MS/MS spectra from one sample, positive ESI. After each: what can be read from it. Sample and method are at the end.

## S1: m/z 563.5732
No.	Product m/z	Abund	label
1	95.0854	18	C7H11+
2	97.1011	17	C7H13+
3	103.0753	3	C5H11O2+
4	109.1010	14	C8H13+
5	111.1167	11	C8H15+
6	121.1010	4	C9H13+
7	123.1166	10	C9H15+
8	125.0958	4	C8H13O+
9	125.1322	4	C9H17+
10	135.1165	6	C10H15+
11	137.1321	5	C10H17+
12	139.1114	6	C9H15O+
13	149.1322	6	C11H17+
14	153.1271	5	C10H17O+
15	163.1478	5	C12H19+
16	167.1428	5	C11H19O+
17	177.1634	3	C13H21+
18	181.1582	3	C12H21O+
19	489.5013	4	C34H65O+ (C4H10O lost)
20	509.5284	42	C34H69O2+ (C4H6 lost)
21	510.5312	7
22	563.5756	100	precursor
-> Best ion formula, uncertain: C38H75O2+. This ion alone may not settle the call. RT = 4139 s

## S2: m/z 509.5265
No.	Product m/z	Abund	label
1	95.0854	70	C7H11+
2	97.0647	29	C6H9O+
3	97.1010	80	C7H13+
4	103.0752	98	C5H11O2+
5	107.0854	30	C8H11+
6	109.1010	55	C8H13+
7	111.0803	32	C7H11O+
8	111.1167	42	C8H15+
9	117.0908	44	C6H13O2+
10	121.1010	56	C9H13+
11	123.1165	36	C9H15+
12	125.0958	50	C8H13O+
13	135.1165	67	C10H15+
14	139.1114	59	C9H15O+
15	149.1322	64	C11H17+
16	153.1270	50	C10H17O+
17	163.1478	47	C12H19+
18	167.1427	38	C11H19O+
19	177.1635	31	C13H21+
20	181.1582	27	C12H21O+
21	243.2311	29	C15H31O2+
22	509.5287	100	precursor
-> [M+H]+ of C34H68O2; a weak lead is Methyl Tritriacontanoate, CCCCCCCCCCCCCCCCCCCCCCCCCCCCCCCCC(=O)OC or something close to it. Class: Fatty Acyls. RT = 4140 s.
Possible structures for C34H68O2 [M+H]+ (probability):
  Methyl Tritriacontanoate, CCCCCCCCCCCCCCCCCCCCCCCCCCCCCCCCC(=O)OC 0.14
  decyl tetracosanoate, CCCCCCCCCCCCCCCCCCCCCCCC(=O)OCCCCCCCCCC 0.08
  octyl hexacosanoate, CCCCCCCCCCCCCCCCCCCCCCCCCC(=O)OCCCCCCCC 0.06
  other 0.72

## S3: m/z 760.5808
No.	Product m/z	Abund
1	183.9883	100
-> Best ion formula, uncertain: C42H83NO8P+. This scan alone may not settle the call. RT = 4144 s

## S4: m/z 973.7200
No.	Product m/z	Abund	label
1	91.0541	5	C7H7+
2	93.0697	4	C7H9+
3	95.0854	6	C7H11+
4	105.0697	4	C8H9+
5	107.0854	2
6	109.1009	5	C8H13+
7	117.0696	4	C9H9+
8	119.0852	4	C9H11+
9	121.1011	2
10	131.0852	6	C10H11+
11	133.1008	3	C10H13+
12	145.1006	3	C11H13+
13	159.1162	2
14	351.2286	16	C22H32NaO2+
15	623.5013	33
16	624.5056	3
17	645.4838	69
18	646.4872	7
19	695.5015	7
20	717.4828	31	C47H66NaO4+
21	718.4880	4
22	973.7232	100	precursor
-> Best ion formula, uncertain: C63H98NaO6+. RT = 4145 s

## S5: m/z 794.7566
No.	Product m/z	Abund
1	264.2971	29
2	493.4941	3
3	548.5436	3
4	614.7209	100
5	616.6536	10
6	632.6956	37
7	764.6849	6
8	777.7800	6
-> Best ion formula, uncertain: C50H100NO5+. This scan alone may not settle the call. RT = 4146 s

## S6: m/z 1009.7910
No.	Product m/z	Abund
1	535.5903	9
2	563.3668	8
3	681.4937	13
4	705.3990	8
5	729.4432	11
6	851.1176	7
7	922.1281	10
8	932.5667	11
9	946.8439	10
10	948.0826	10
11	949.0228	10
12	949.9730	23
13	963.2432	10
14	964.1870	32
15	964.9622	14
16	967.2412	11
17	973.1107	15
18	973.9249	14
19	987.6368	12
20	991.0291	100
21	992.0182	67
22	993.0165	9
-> Best ion formula, uncertain: C65H105N2O6+. This ion alone may not settle the call. RT = 4149 s

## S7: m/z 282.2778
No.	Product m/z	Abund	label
1	95.0855	11	C7H11+
2	97.1011	16	C7H13+
3	100.0756	7	C5H10NO+
4	109.1011	9	C8H13+
5	111.0803	5	C7H11O+
6	111.1168	11	C8H15+
7	114.0912	12	C6H12NO+
8	121.1010	9	C9H13+
9	123.1166	6	C9H15+
10	125.0959	5	C8H13O+
11	128.1068	10	C7H14NO+
12	135.1167	13	C10H15+
13	139.1115	5	C9H15O+
14	142.1224	7	C8H16NO+
15	149.1323	12	C11H17+
16	156.1381	5	C9H18NO+
17	163.1479	8
18	170.1536	5	C10H20NO+
19	177.1634	5
20	247.2417	38	C18H31+ (H2O + NH3 lost)
21	265.2521	32	C18H33O+ (NH3 lost)
22	282.2788	100	precursor
-> Tentatively the lipid FA 18:1 amide (C18H35NO, [M+H]+). RT = 4150 s

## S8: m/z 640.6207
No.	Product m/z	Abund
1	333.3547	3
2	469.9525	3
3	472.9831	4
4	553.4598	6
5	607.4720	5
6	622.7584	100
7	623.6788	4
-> Best ion formula, uncertain: C40H82NO4+. Much of the strong signal is not assigned to this ion. RT = 4151 s

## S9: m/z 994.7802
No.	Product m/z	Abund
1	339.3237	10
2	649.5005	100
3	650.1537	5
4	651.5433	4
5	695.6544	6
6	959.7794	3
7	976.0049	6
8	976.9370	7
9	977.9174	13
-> Ion formula C65H104NO6+; adduct and structure open. This scan alone may not settle the call. RT = 4152 s

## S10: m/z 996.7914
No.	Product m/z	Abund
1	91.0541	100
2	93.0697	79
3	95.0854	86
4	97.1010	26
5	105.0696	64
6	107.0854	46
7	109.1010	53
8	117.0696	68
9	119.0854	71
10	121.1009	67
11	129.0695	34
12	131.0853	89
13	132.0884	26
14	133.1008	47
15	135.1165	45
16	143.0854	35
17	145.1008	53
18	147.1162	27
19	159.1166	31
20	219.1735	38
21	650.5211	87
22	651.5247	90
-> Best ion formula, uncertain: C65H104NO6+. RT = 4152 s

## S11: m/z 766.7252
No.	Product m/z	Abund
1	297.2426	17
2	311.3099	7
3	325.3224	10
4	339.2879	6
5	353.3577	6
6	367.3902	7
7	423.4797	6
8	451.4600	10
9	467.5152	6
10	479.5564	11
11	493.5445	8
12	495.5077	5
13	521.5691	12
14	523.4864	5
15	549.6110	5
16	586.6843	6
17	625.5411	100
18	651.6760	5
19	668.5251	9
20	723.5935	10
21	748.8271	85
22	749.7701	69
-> Best ion formula, uncertain: C48H96NO5+. Much of the strong signal is not assigned to this ion. RT = 4155 s

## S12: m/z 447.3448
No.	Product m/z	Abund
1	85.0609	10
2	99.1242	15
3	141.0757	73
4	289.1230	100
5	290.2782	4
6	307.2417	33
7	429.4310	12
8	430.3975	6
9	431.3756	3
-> Best ion formula, uncertain: C28H47O4+. This scan alone may not settle the call. Much of the strong signal is not assigned to this ion. RT = 4157 s

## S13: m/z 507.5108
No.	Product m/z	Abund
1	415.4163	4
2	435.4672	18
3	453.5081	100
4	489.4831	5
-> Best ion formula, uncertain: C34H67O2+. This scan alone may not settle the call. Much of the strong signal is not assigned to this ion. RT = 4161 s

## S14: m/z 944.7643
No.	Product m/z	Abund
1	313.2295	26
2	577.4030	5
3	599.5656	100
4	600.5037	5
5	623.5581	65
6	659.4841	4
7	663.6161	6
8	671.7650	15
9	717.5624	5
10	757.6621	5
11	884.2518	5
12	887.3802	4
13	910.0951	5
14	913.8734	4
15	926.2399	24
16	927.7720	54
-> Best ion formula, uncertain: C61H102NO6+. RT = 4162 s

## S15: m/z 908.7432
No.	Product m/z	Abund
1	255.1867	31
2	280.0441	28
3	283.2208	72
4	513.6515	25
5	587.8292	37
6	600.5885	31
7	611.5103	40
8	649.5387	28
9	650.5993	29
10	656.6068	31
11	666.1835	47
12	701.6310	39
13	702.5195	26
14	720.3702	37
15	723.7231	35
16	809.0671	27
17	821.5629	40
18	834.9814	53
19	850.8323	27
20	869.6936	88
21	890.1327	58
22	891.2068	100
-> Best ion formula, uncertain: C54H103NO7P+. RT = 4169 s

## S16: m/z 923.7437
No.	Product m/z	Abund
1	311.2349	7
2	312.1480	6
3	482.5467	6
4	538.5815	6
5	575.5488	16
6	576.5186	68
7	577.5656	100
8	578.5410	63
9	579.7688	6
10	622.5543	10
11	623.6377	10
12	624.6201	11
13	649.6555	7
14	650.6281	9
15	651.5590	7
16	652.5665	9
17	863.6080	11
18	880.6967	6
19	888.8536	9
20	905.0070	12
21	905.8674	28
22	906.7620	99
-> Best ion formula, uncertain: C57H104KO6+. This scan alone may not settle the call. RT = 4170 s

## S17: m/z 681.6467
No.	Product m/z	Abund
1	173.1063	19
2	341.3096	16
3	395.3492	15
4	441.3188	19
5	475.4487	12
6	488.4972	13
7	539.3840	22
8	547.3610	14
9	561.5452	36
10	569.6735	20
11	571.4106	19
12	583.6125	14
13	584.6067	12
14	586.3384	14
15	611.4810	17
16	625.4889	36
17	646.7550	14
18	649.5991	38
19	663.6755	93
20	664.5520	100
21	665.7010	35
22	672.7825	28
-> Best ion formula, uncertain: C42H85N2O4+. This scan alone may not settle the call. RT = 4173 s

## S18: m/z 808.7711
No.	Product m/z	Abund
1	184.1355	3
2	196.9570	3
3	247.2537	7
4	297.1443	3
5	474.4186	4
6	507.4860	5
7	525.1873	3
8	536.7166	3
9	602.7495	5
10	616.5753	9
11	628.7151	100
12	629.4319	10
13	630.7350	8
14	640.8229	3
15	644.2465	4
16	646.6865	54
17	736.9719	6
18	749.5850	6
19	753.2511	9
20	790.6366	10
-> Best ion formula, uncertain: C51H102NO5+. This scan alone may not settle the call. RT = 4175 s

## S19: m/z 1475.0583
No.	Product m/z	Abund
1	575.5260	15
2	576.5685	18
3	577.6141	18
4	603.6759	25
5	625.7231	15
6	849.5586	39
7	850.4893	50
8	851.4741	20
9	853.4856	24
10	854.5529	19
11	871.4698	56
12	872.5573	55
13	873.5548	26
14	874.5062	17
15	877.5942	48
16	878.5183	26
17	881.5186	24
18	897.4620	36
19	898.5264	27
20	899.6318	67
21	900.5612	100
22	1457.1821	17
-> Best ion formula, uncertain: C81H154NO17P2+. This scan alone may not settle the call. Much of the strong signal is not assigned to this ion. RT = 4178 s

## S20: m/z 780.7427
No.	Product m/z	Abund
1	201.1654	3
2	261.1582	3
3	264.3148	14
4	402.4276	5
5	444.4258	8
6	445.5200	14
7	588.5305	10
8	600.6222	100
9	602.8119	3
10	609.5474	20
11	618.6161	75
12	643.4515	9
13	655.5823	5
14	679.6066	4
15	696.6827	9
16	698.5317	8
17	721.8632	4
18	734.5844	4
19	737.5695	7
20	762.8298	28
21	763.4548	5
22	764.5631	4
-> Best ion formula, uncertain: C49H98NO5+. This scan alone may not settle the call. RT = 4179 s

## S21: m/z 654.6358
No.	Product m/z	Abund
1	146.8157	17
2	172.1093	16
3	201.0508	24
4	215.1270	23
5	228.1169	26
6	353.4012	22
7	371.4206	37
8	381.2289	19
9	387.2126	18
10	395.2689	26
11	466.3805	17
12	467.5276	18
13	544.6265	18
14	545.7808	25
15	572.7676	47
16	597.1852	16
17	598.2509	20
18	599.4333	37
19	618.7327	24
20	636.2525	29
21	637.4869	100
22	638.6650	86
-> Best ion formula, uncertain: C41H84NO4+. This scan alone may not settle the call. RT = 4181 s

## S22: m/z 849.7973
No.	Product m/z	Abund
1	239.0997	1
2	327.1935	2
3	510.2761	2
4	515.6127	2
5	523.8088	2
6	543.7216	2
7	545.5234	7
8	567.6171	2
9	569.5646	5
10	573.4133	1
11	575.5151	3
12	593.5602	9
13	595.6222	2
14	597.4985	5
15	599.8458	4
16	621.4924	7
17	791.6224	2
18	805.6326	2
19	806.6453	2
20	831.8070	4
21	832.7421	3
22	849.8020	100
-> Best ion formula, uncertain: C53H105N2O5+. This scan alone may not settle the call. RT = 4185 s

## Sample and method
Sample origin: Mus musculus
Acquired on: LTQ Orbitrap Velos
Preparation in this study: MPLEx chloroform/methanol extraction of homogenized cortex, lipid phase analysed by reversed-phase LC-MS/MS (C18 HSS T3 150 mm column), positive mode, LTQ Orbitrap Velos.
Treatment: wild-type West Nile virus
Method: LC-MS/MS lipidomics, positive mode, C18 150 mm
Material: brain cortex
Time: 4 days
Strain: C57BL/6J
Extract: MPLEx chloroform/methanol, lipid phase
Title: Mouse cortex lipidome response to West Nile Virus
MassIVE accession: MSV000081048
